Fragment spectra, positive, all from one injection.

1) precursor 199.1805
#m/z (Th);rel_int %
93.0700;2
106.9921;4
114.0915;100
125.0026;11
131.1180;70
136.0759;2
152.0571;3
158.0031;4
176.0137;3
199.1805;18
Small ions: 131.1180 C6H15N2O+, 114.0915 C6H12NO+. RT = 2.3 min

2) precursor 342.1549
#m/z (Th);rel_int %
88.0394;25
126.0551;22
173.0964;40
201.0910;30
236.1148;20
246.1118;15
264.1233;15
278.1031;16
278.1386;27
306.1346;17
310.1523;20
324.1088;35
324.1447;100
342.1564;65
Small ions: 126.0551 C6H8NO2+, 88.0394 C3H6NO2+. RT = 2.5 min

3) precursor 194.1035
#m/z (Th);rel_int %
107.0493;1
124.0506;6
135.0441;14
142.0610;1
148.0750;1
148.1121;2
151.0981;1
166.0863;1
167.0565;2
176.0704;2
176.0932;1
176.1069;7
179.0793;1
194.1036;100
Small ions: 151.0981 C7H11N4+, 148.1121 C10H14N+, 124.0506 C5H6N3O+. RT = 2.4 min

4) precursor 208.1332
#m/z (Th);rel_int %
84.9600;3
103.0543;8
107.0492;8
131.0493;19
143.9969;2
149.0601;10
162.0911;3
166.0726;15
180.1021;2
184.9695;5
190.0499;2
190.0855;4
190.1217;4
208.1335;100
Small ions: 107.0492 C7H7O+, 103.0543 C8H7+. RT = 2.0 min

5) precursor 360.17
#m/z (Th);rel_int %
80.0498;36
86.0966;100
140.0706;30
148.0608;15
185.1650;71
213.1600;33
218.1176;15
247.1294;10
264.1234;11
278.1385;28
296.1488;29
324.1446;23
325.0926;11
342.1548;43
Small ions: 148.0608 C5H10NO4+, 140.0706 C7H10NO2+, 86.0966 C5H12N+, 80.0498 C5H6N+. RT = 2.0 min

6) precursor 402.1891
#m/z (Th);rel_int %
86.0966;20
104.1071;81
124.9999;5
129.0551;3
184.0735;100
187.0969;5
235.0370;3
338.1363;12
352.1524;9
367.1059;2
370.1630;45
Small ions: 104.1071 C5H14NO+, 86.0966 C5H12N+. RT = 2.4 min

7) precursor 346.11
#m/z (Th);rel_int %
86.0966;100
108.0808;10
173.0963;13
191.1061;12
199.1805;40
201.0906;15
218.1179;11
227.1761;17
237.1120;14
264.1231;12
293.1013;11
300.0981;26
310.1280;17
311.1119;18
Small ions: 108.0808 C7H10N+, 86.0966 C5H12N+. RT = 2.9 min

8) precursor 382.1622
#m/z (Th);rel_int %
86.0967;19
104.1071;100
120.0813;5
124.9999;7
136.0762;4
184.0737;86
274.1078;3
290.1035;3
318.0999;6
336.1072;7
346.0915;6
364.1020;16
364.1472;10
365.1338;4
Small ions: 104.1071 C5H14NO+, 86.0967 C5H12N+. RT = 2.2 min

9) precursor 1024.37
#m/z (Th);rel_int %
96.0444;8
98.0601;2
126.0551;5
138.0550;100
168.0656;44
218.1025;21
Small ions: 168.0656 C8H10NO3+, 138.0550 C7H8NO2+, 96.0444 C5H6NO+. RT = 2.6 min

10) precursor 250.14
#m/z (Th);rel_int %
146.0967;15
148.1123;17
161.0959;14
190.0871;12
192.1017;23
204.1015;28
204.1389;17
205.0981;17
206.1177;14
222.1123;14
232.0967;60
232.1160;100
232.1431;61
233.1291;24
No annotation. RT = 2.7 min

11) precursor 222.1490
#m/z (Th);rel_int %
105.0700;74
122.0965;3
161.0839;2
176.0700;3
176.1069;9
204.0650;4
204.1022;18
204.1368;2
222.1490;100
Small ions: 105.0700 C8H9+. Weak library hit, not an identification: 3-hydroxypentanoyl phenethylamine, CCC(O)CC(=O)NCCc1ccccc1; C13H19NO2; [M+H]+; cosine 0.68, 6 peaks. RT = 2.8 min

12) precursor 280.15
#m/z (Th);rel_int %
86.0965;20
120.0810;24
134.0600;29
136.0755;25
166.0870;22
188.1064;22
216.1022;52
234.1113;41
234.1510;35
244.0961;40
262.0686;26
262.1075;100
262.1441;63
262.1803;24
Small ions: 120.0810 C8H10N+, 86.0965 C5H12N+. RT = 2.6 min

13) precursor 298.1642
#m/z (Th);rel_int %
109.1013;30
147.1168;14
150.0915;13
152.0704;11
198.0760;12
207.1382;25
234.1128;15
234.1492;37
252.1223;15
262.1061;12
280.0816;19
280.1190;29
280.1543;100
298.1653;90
Small ions: 152.0704 C8H10NO2+, 150.0915 C9H12NO+, 147.1168 C11H15+, 109.1013 C8H13+. RT = 2.6 min

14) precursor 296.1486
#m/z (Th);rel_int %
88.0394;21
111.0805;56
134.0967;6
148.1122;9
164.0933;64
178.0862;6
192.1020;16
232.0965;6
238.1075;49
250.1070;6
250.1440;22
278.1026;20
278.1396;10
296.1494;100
Small ions: 164.0933 C7H10N5+, 148.1122 C10H14N+, 134.0967 C9H12N+, 111.0805 C7H11O+, 88.0394 C3H6NO2+. RT = 2.4 min

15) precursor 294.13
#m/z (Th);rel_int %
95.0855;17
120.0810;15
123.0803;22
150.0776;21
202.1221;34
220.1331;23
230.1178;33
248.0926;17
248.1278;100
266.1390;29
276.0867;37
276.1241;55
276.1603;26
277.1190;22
Small ions: 150.0776 C6H8N5+, 123.0803 C8H11O+, 120.0810 C8H10N+, 95.0855 C7H11+. RT = 2.7 min

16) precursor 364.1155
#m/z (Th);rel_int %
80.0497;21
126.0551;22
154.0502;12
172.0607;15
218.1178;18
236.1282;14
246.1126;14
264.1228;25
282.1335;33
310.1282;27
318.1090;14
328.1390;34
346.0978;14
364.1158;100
Small ions: 172.0607 C7H10NO4+, 154.0502 C7H8NO3+, 126.0551 C6H8NO2+, 80.0497 C5H6N+. RT = 2.8 min

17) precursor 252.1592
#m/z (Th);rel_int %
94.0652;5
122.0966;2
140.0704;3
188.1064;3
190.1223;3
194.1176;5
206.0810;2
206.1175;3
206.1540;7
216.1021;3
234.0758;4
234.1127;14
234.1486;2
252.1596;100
Small ions: 140.0704 C7H10NO2+, 122.0966 C8H12N+, 94.0652 C6H8N+. RT = 2.7 min

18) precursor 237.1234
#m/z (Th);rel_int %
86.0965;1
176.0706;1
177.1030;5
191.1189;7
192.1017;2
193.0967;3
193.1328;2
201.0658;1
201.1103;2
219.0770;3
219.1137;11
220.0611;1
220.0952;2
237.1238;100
Small ions: 86.0965 C5H12N+. RT = 2.3 min

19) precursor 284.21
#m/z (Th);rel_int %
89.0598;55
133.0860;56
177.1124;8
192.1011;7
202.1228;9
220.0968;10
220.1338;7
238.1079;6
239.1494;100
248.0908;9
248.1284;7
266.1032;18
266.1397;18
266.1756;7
Unknown. RT = 2.4 min

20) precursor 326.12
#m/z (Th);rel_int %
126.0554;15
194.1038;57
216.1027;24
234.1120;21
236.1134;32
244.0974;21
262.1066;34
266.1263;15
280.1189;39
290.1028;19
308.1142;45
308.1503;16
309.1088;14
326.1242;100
Small ions: 126.0554 C6H8NO2+. RT = 2.0 min

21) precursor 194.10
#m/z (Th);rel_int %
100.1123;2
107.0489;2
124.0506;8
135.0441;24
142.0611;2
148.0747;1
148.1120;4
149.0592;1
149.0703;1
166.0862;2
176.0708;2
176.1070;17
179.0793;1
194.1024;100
Small ions: 148.1120 C10H14N+. RT = 2.3 min

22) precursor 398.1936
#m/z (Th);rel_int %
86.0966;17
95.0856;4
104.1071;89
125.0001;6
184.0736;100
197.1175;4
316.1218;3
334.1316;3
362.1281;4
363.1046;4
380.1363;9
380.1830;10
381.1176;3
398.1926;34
Small ions: 104.1071 C5H14NO+, 86.0966 C5H12N+. RT = 2.9 min

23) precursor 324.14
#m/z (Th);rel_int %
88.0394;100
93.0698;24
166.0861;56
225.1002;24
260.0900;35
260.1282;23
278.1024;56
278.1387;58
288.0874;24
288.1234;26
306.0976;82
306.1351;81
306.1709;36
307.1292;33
Small ions: 93.0698 C7H9+, 88.0394 C3H6NO2+. RT = 2.8 min

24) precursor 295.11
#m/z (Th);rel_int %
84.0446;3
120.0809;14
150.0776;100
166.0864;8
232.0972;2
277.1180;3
Small ions: 150.0776 C6H8N5+, 120.0809 C8H10N+. RT = 3.0 min

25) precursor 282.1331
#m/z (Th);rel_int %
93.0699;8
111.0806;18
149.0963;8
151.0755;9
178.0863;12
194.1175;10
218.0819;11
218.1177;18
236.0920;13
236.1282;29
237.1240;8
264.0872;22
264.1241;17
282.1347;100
Small ions: 149.0963 C10H13O+, 111.0806 C7H11O+, 93.0699 C7H9+. RT = 2.5 min

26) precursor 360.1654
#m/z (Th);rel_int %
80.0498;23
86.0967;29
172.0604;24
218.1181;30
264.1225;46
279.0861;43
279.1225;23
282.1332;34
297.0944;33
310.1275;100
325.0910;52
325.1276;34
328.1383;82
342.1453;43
Small ions: 86.0967 C5H12N+, 80.0498 C5H6N+. RT = 2.8 min

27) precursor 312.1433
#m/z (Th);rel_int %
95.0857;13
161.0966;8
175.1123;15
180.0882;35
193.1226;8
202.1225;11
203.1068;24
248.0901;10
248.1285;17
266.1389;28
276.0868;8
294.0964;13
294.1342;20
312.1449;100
Small ions: 95.0857 C7H11+. RT = 1.9 min

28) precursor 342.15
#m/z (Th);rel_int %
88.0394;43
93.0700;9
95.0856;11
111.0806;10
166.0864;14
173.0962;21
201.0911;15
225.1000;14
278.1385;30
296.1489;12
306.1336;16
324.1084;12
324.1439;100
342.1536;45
Small ions: 111.0806 C7H11O+, 95.0856 C7H11+, 93.0700 C7H9+, 88.0394 C3H6NO2+. RT = 2.6 min

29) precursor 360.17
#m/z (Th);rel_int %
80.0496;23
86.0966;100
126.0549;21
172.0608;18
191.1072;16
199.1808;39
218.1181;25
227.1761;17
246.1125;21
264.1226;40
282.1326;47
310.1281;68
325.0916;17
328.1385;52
Small ions: 172.0608 C7H10NO4+, 126.0549 C6H8NO2+, 86.0966 C5H12N+, 80.0496 C5H6N+. RT = 2.7 min

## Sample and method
Source given for the study: environmental samples
Acquired on: Q Exactive
Preparation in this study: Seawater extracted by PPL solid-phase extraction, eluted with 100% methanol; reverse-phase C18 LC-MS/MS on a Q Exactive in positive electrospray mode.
Material: seawater dissolved organic matter
Method: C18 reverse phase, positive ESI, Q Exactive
Latitude and longitude as deposited: 34.85 N, 121.44 W
Extract: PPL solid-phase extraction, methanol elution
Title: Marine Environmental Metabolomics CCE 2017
